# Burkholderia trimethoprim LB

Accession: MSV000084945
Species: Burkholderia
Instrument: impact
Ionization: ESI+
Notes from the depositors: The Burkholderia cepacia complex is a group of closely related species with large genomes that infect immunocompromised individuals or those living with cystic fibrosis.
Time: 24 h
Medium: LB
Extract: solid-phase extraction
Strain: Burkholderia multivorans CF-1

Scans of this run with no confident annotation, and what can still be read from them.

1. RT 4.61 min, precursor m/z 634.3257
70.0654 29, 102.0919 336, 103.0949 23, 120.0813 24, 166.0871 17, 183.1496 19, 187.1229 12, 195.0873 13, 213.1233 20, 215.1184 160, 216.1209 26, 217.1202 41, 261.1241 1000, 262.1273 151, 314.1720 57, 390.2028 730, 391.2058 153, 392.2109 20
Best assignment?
Small ions: 102.0919 C5H12NO+.

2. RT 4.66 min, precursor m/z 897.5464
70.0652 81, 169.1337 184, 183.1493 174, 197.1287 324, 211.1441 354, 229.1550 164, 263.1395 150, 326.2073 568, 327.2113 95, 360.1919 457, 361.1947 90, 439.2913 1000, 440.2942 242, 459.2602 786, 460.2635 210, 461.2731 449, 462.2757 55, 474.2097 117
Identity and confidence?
Small ions: 169.1337 C9H17N2O+, 70.0652 C4H8N+.

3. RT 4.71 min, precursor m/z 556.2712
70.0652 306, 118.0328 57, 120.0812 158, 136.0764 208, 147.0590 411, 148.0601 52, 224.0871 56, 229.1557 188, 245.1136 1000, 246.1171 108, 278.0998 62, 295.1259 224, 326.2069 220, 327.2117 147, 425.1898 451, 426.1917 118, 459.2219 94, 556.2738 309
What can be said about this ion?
Small ions: 136.0764 C8H10NO+, 120.0812 C8H10N+, 70.0652 C4H8N+. Possible markers: 136.0764 (tyrosine immonium), 120.0812 (phenylalanine immonium), 70.0652 (proline immonium).

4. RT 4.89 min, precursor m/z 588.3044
70.0654 635 C4H8N+, 95.0609 111 C5H7N2+, 116.0710 216 C5H10NO2+, 122.0717 322 C6H8N3+, 166.0868 129 C9H12NO2+, 169.1340 709 C9H17N2O+, 181.0976 173 C9H13N2O2+, 183.1496 607 C10H19N2O+, 197.1290 334 C10H17N2O2+, 209.0929 114 C10H13N2O3+, 211.1446 254 C11H19N2O2+, 235.1560 426 C12H19N4O+, 263.1471 1000, 264.1487 137, 326.1718 177 C15H24N3O5+, 326.2084 190 C16H28N3O4+, 473.2886 120 C26H39N3O5+•, 588.3021 965 C29H42N5O8+ (precursor)
Best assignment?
Ion formula C29H42N5O8+; adduct and structure open. Estimated probability 0.99.

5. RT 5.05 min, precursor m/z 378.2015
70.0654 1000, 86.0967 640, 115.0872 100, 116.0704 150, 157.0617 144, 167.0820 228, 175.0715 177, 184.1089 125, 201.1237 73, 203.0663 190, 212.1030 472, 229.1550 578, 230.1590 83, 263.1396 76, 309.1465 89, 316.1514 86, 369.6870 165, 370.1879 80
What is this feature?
Small ions: 167.0820 C8H11N2O2+, 157.0617 C6H9N2O3+, 116.0704 C5H10NO2+, 115.0872 C5H11N2O+, 86.0967 C5H12N+, 70.0654 C4H8N+. Possible markers: 86.0967 (leucine or isoleucine immonium), 70.0654 (proline immonium).

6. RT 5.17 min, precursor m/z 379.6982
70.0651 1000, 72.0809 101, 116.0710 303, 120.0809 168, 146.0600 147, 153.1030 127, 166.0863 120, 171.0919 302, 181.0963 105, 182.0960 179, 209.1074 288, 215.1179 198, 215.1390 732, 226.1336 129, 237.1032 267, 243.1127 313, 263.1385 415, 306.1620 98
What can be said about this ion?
Small ions: 171.0919 C11H11N2+, 153.1030 C8H13N2O+, 146.0600 C9H8NO+, 120.0809 C8H10N+, 116.0710 C5H10NO2+, 72.0809 C4H10N+, 70.0651 C4H8N+. Possible markers: 120.0809 (phenylalanine immonium), 70.0651 (proline immonium).

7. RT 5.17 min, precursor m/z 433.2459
70.0652 492 C4H8N+, 71.0680 22, 86.0965 162 C5H12N+, 116.0711 138 C5H10NO2+, 120.0806 36, 127.0868 350 C6H11N2O+, 132.0810 25, 155.0820 152 C7H11N2O2+, 183.1495 36, 211.1442 19, 217.1320 33, 263.1390 1000 C14H19N2O3+, 264.1417 122, 268.1652 41, 320.1610 319 C16H22N3O4+, 321.1641 44, 431.0729 32, 433.2449 269 C22H33N4O5+ (precursor)
Best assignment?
Ion C22H33N4O5+, likely [M+H]+ of C22H32N4O5; structure open. This scan alone may not settle the call. Estimated probability 0.92.
Chance of each structure for C22H32N4O5 [M+H]+: CC(C)CC(N)C(=O)NCC(=O)N1CCCC1C(=O)NC(Cc1ccccc1)C(=O)O (in silico) (8%); CCC(C)C(N)C(=O)NCC(=O)N1CCCC1C(=O)NC(Cc1ccccc1)C(=O)O (in silico) (4%); something else (88%)

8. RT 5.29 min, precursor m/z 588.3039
70.0655 663 C4H8N+, 110.0725 112, 116.0708 134 C5H10NO2+, 120.0813 143 C8H10N+, 122.0716 169 C6H8N3+, 150.0667 204 C7H8N3O+, 169.1345 176 C9H17N2O+, 183.1499 233 C10H19N2O+, 199.1082 393 C9H15N2O3+, 213.1243 143 C10H17N2O3+, 217.1343 358 C13H17N2O+, 227.1034 391 C10H15N2O4+, 229.1186 280 C10H17N2O4+, 235.1557 217 C12H19N4O+, 245.1286 100 C14H17N2O2+, 263.1492 291 C12H23O6+, 344.1822 495 C15H26N3O6+, 588.3029 1000 C29H42N5O8+ (precursor)
What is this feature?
Ion C29H42N5O8+, likely [M+H]+ of C29H41N5O8; structure open. Estimated probability 0.88.
Chance of each structure for C29H41N5O8 [M+H]+: CC(C)C(NC(=O)C(CCC(=O)O)NC(=O)C1CCCN1C(=O)C(Cc1ccccc1)NC(=O)C1CCCN1)C(=O)O (in silico) (17%); CC(C)C(NC(=O)C(CCC(=O)O)NC(=O)C1CCCN1C(=O)C1CCCN1C(=O)C(N)Cc1ccccc1)C(=O)O (in silico) (5%); something else (78%)

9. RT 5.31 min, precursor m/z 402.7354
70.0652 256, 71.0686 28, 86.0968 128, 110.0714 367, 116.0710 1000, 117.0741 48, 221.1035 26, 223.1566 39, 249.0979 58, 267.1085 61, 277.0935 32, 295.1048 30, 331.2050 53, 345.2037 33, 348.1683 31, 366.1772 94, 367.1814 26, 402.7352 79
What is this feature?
Small ions: 116.0710 C5H10NO2+, 110.0714 C5H8N3+, 86.0968 C5H12N+, 70.0652 C4H8N+. Possible markers: 110.0714 (histidine immonium), 70.0652 (proline immonium).

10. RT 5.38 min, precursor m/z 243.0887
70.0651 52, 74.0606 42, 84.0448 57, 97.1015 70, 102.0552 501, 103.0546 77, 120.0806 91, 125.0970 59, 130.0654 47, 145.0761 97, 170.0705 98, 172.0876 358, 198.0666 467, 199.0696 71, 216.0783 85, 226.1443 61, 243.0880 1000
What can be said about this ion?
Tentatively lumichrome, Cc1cc2nc3[nH]c(=O)[nH]c(=O)c3nc2cc1C (C12H10N4O2, [M+H]+).

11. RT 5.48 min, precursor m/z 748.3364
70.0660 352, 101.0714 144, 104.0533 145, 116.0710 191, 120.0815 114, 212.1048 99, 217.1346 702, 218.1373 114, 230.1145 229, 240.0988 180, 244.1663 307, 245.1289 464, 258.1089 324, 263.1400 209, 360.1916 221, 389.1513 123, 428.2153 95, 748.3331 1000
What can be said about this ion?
Small ions: 120.0815 C8H10N+, 116.0710 C5H10NO2+, 101.0714 C4H9N2O+. Possible markers: 120.0815 (phenylalanine immonium).

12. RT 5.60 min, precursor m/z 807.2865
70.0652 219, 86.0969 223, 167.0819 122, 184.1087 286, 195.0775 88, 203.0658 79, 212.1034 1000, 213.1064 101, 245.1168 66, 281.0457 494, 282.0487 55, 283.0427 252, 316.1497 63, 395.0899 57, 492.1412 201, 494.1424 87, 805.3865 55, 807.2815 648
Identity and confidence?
Small ions: 167.0819 C8H11N2O2+, 86.0969 C5H12N+, 70.0652 C4H8N+. Possible markers: 86.0969 (leucine or isoleucine immonium), 70.0652 (proline immonium).

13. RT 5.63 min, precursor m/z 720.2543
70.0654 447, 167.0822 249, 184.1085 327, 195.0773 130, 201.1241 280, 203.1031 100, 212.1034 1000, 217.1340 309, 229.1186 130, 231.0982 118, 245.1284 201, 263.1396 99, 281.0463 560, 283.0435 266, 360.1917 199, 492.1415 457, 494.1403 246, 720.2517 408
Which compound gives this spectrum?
Small ions: 167.0822 C8H11N2O2+, 70.0654 C4H8N+. Possible markers: 70.0654 (proline immonium).

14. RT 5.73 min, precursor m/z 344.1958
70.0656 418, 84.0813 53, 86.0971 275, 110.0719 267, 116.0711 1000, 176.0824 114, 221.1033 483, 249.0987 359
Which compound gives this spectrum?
Small ions: 116.0711 C5H10NO2+, 110.0719 C5H8N3+, 86.0971 C5H12N+, 84.0813 C5H10N+, 70.0656 C4H8N+. Possible markers: 110.0719 (histidine immonium), 86.0971 (leucine or isoleucine immonium), 70.0656 (proline immonium).

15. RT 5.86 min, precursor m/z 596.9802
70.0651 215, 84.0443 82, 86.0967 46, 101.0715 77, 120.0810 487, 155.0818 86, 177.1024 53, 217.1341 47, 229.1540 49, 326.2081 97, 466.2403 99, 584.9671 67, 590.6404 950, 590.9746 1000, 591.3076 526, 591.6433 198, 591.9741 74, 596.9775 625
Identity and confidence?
Small ions: 155.0818 C7H11N2O2+, 120.0810 C8H10N+, 101.0715 C4H9N2O+, 84.0443 C4H6NO+, 70.0651 C4H8N+. Possible markers: 120.0810 (phenylalanine immonium), 70.0651 (proline immonium).

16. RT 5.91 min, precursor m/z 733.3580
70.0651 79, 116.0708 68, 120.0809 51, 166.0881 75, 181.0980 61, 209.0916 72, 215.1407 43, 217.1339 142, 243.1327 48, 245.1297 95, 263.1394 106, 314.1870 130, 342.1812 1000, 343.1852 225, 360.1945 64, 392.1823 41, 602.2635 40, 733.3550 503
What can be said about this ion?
Small ions: 120.0809 C8H10N+, 116.0708 C5H10NO2+, 70.0651 C4H8N+.

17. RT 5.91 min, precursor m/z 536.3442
70.0651 457 C4H8N+, 84.0811 93 C5H10N+, 98.0969 175 C6H12N+, 116.0714 159 C5H10NO2+, 169.1336 447 C9H17N2O+, 169.1703 425 C10H21N2+, 197.1290 176 C10H17N2O2+, 197.1655 427 C11H21N2O+, 225.1606 417 C12H21N2O2+, 229.1554 579 C11H21N2O3+, 312.1916 304 C15H26N3O4+, 322.2123 185 C17H28N3O3+, 326.2082 1000 C16H28N3O4+, 327.2114 164, 393.2862 119 C21H37N4O3+, 421.2808 494 C22H37N4O4+, 422.2855 107, 536.3437 196 C27H46N5O6+ (precursor)
What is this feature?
Tentative composition C27H46N5O6+. Estimated probability 0.54.

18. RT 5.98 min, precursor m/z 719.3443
70.0655 217 C4H8N+, 72.0810 110 C4H10N+, 104.0535 97 C4H10NS+, 116.0712 225 C5H10NO2+, 120.0815 149 C8H10N+, 201.1241 328 C9H17N2O3+, 217.1346 1000 C13H17N2O+, 218.1378 134, 229.1190 722 C10H17N2O4+, 230.1221 84, 245.1296 600 C14H17N2O2+, 246.1328 114, 263.1398 370 C14H19N2O3+, 360.1925 640, 361.1963 111, 376.1705 119, 604.2811 87 C29H42N5O7S+, 719.3438 954 C34H51N6O9S+ (precursor)
What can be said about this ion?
Ion C34H51N6O9S+, likely [M+H]+ of C34H50N6O9S; structure open. Estimated probability 0.82.

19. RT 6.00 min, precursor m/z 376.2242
70.0653 121 C4H8N+, 86.0969 214 C5H12N+, 103.0545 29, 116.0711 824 C5H10NO2+, 117.0743 54, 120.0813 1000 C8H10N+, 121.0845 88, 229.1563 92, 233.1657 356 C14H21N2O+, 234.1683 61, 245.1309 17, 261.1606 350 C15H21N2O2+, 262.1647 53, 376.2235 52 C20H30N3O4+ (precursor)
Identity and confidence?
[M+H]+ of C20H29N3O4; a weak lead is Leu-Phe-Pro, CC(C)CC(N)C(=O)NC(Cc1ccccc1)C(=O)N1CCCC1C(=O)O or something close to it. Estimated probability 0.52.
Chance of each structure for C20H29N3O4 [M+H]+: Leu-Phe-Pro, CC(C)CC(N)C(=O)NC(Cc1ccccc1)C(=O)N1CCCC1C(=O)O (25%); Ile-Phe-Pro, CCC(C)C(N)C(=O)NC(Cc1ccccc1)C(=O)N1CCCC1C(=O)O (9%); Phe-Leu-Pro, CC(C)CC(NC(=O)C(N)Cc1ccccc1)C(=O)N1CCCC1C(=O)O (4%); Phe-Ile-Pro, CCC(C)C(NC(=O)C(N)Cc1ccccc1)C(=O)N1CCCC1C(=O)O (4%); something else (58%)

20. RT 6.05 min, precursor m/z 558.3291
70.0652 260 C4H8N+, 72.0812 25, 98.0608 61 C5H8NO+, 126.0554 56 C6H8NO2+, 138.0534 23, 167.1193 22, 171.1502 49 C9H19N2O+, 195.1139 29, 199.1440 22, 235.1067 36, 263.1395 728 C14H19N2O3+, 264.1433 97, 348.1538 42, 360.1920 1000 C19H26N3O4+, 361.1956 190, 362.1992 32, 445.2066 79, 558.3278 203 C29H44N5O6+ (precursor)
What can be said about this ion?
Likely CC(C)C(N)C(=O)NC(C(=O)N1CCCC1C(=O)N1CCCC1C(=O)NC(Cc1ccccc1)C(=O)O)C(C)C or a close isomer (C29H43N5O6, [M+H]+). Estimated probability 0.79.
Chance of each structure for C29H43N5O6 [M+H]+: CC(C)C(N)C(=O)NC(C(=O)N1CCCC1C(=O)N1CCCC1C(=O)NC(Cc1ccccc1)C(=O)O)C(C)C (79%); something else (21%)

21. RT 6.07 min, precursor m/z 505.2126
70.0655 356 C4H8N+, 71.0690 17, 104.0528 14, 116.0709 21, 120.0811 30, 167.0820 158 C8H11N2O2+, 168.0842 17, 213.1242 26, 217.1336 21, 263.1396 1000 C14H19N2O3+, 264.1425 159, 264.2078 64 C15H26N3O+, 292.2032 61 C16H26N3O2+, 340.1327 50 C15H22N3O4S+, 505.2116 84 C24H33N4O6S+ (precursor)
Which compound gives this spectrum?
Ion C24H33N4O6S+, likely [M+H]+ of C24H32N4O6S; structure open. Estimated probability 0.88.
Chance of each structure for C24H32N4O6S [M+H]+: CSCCC(NC(=O)C1CCC(=O)N1)C(=O)N1CCCC1C(=O)NC(Cc1ccccc1)C(=O)O (in silico) (20%); something else (80%)

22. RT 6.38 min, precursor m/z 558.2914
70.0654 71 C4H8N+, 116.0713 19, 138.0527 71 C5H9NNaO2+, 217.0941 23 C7H13N4O4+, 230.1140 62 C9H16N3O4+, 235.1068 132, 251.0995 31 C7H15N4O6+, 263.1386 79 C12H17N5O2+•, 286.1532 24 C14H21N3NaO2+, 348.1528 246, 348.1886 130 C13H26N5O6+, 349.1561 33, 360.1931 116, 444.2224 30 C20H31N5NaO5+, 445.2067 482 C20H30N4NaO6+, 446.2100 98, 447.2103 20, 558.2894 1000 C26H41N5NaO7+ (precursor)
Best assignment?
Ion C26H41N5NaO7+, likely [M+Na]+ of C26H41N5O7; structure open. Estimated probability 0.86.
Chance of each structure for C26H41N5O7 [M+Na]+: CCC(C)C(NC(=O)C1CCCN1C(=O)C1CCCN1C(=O)C(NC(=O)C1CCC(=O)N1)C(C)C)C(=O)O (in silico) (9%); CC(C)CC(NC(=O)C1CCCN1C(=O)C1CCCN1C(=O)C(NC(=O)C1CCC(=O)N1)C(C)C)C(=O)O (in silico) (4%); something else (87%)

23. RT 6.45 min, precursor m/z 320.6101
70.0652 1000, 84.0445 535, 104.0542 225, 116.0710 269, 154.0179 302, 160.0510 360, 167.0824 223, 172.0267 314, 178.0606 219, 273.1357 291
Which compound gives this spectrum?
Small ions: 116.0710 C5H10NO2+, 84.0445 C4H6NO+, 70.0652 C4H8N+. Possible markers: 84.0445 (glutamate or glutamine fragment), 70.0652 (proline immonium).

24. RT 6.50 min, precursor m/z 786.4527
70.0650 100 C4H8N+, 110.0717 220 C5H8N3+, 116.0709 126 C5H10NO2+, 183.1497 172 C10H19N2O+, 211.1450 272 C11H19N2O2+, 217.1341 131 C13H17N2O+, 229.1549 92 C11H21N2O3+, 251.1516 52 C12H19N4O2+, 320.1728 208 C15H22N5O3+, 326.2078 100 C16H28N3O4+, 348.1673 1000 C16H22N5O4+, 349.1701 171, 360.1927 56 C19H26N3O4+, 433.2566 130, 461.2501 195 C21H37N2O9+, 786.4499 844 C38H60N9O9+ (precursor)
Annotation?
Ion C38H60N9O9+, likely [M+H]+ of C38H59N9O9; structure open. Estimated probability 0.85.

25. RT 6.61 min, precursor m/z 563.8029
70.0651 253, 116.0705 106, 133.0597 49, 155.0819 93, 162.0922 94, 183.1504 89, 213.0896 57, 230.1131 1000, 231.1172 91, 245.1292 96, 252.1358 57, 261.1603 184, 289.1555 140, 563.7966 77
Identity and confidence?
Small ions: 155.0819 C7H11N2O2+, 116.0705 C5H10NO2+, 70.0651 C4H8N+. Possible markers: 70.0651 (proline immonium).
